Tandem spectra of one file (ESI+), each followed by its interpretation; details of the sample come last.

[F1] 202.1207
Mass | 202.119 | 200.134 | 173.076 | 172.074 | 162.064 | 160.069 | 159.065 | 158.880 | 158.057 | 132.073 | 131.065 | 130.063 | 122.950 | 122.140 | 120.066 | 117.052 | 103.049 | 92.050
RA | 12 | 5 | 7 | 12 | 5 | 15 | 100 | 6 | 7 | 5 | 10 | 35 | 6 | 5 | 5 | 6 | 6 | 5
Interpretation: Composition C13H16NO+; not identified further. A better scan would help confirm this. Much of the strong signal is not assigned to this ion. Retention 4.0 min.

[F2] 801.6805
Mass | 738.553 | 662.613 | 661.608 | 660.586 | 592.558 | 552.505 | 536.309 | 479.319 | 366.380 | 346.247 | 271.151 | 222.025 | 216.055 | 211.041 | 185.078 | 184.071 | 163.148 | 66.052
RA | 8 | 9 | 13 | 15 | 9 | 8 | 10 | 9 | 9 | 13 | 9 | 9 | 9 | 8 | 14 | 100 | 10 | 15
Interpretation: Best ion formula, uncertain: C46H94N2O6P+. Retention 7.7 min.

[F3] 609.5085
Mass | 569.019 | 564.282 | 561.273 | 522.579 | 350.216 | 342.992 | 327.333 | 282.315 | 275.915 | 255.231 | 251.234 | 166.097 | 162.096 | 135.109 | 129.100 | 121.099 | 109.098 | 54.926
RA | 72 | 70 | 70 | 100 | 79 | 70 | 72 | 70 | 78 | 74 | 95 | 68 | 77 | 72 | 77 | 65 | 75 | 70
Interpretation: Best ion formula, uncertain: C37H69O6+. This ion alone may not settle the call. Retention 11.8 min.

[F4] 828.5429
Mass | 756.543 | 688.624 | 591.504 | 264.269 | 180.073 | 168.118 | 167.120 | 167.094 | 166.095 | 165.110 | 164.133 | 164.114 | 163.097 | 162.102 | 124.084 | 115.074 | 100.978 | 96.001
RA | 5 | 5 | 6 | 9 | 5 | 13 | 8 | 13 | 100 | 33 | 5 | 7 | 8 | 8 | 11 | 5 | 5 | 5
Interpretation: Best ion formula, uncertain: C46H80NNaO8P+. This ion alone may not settle the call. Confidence 0.57. Retention 13.0 min.
Peak formulas, by exact mass: 115.074 C6H11O2+; 163.097 C7H15O4+; 264.269 C18H34N+

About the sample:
Species named by the depositors: Homo sapiens
MS platform: maXis
Preparation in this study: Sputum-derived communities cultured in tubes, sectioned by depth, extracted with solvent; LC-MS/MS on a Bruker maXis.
Run details: material: sputum culture section; treatment: untreated
Project: 3D WinCF Tubes
